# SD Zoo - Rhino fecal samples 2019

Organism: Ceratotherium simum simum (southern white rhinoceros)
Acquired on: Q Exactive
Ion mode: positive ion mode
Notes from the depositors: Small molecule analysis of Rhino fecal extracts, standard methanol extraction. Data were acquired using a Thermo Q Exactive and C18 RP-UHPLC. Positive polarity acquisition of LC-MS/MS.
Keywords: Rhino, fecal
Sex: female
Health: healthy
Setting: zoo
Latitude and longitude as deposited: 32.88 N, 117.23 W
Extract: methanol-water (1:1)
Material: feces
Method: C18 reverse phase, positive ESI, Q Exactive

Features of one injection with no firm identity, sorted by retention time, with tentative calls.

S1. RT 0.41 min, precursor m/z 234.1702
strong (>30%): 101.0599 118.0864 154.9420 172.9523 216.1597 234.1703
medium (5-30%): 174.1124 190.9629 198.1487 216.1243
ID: Ion C11H24NO4+, likely [M+H]+ of C11H23NO4; structure open.
Peaks: 234.1703 C11H24NO4+ (precursor); 216.1597 C11H22NO3+ (loss of H2O); 198.1487 C11H20NO2+ (loss of 2 H2O); 174.1124 C8H16NO3+ (loss of C3H8O); 118.0864 C5H12NO2+; 101.0599 C5H9O2+

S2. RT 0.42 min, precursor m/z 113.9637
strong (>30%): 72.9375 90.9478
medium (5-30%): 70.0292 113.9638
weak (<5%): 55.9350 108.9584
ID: Reads as iron adduct ion (FeC2H4NO+).

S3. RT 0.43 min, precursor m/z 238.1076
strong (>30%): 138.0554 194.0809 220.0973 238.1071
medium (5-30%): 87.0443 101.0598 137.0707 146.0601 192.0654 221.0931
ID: Ion C12H16NO4+, likely [M+H]+ of C12H15NO4; structure open.
Peaks: 238.1071 C12H16NO4+ (precursor); 220.0973 C12H14NO3+ (loss of H2O); 194.0809 C10H12NO3+ (loss of C2H4O); 192.0654 C10H10NO3+ (loss of C2H6O); 146.0601 C9H8NO+ (loss of C3H8O3); 138.0554 C7H8NO2+; 101.0598 C5H9O2+; 87.0443 C4H7O2+

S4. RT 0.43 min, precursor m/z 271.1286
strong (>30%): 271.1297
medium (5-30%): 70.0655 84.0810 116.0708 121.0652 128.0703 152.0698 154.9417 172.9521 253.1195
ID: Ion C12H19N2O5+, likely [M+H]+ of C12H18N2O5; structure open. This scan alone may not settle the call.
Peaks: 271.1297 C12H19N2O5+ (precursor); 253.1195 C12H17N2O4+ (loss of H2O); 128.0703 C6H10NO2+; 121.0652 C8H9O+; 116.0708 C5H10NO2+; 84.0810 C5H10N+; 70.0655 C4H8N+

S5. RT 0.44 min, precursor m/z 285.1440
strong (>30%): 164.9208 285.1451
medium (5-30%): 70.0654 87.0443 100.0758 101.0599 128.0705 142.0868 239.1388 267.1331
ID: Tentative composition C13H21N2O5+. This scan alone may not settle the call.
Peaks: 285.1451 C13H21N2O5+ (precursor); 239.1388 C12H19N2O3+ (loss of CH2O2); 142.0868 C7H12NO2+; 128.0705 C6H10NO2+; 101.0599 C5H9O2+; 100.0758 C5H10NO+; 87.0443 C4H7O2+; 70.0654 C4H8N+

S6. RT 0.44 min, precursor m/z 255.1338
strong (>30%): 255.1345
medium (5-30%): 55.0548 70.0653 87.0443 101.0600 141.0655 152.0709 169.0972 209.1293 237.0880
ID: Composition C12H19N2O4+; not identified further. This scan alone may not settle the call.
Peaks: 255.1345 C12H19N2O4+ (precursor); 209.1293 C11H17N2O2+ (loss of CH2O2); 169.0972 C8H13N2O2+ (loss of C4H6O2); 152.0709 C8H10NO2+; 141.0655 C6H9N2O2+; 101.0600 C5H9O2+; 87.0443 C4H7O2+; 70.0653 C4H8N+; 55.0548 C4H7+

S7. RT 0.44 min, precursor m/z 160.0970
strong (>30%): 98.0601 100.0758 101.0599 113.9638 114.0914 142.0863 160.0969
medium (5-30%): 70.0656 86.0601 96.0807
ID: Composition C7H14NO3+; not identified further. This scan alone may not settle the call.
Peaks: 160.0969 C7H14NO3+ (precursor); 142.0863 C7H12NO2+ (loss of H2O); 114.0914 C6H12NO+ (loss of CH2O2); 101.0599 C5H9O2+ (loss of C2H5NO); 100.0758 C5H10NO+ (loss of C2H4O2); 98.0601 C5H8NO+ (loss of C2H6O2); 96.0807 C6H10N+ (loss of CH2O2 + H2O); 86.0601 C4H8NO+ (loss of C3H6O2); 70.0656 C4H8N+ (loss of C3H6O3)

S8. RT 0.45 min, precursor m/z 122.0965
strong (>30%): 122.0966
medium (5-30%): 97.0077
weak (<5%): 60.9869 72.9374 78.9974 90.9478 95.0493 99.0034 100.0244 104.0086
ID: Composition C8H12N+; not identified further. This scan alone may not settle the call.
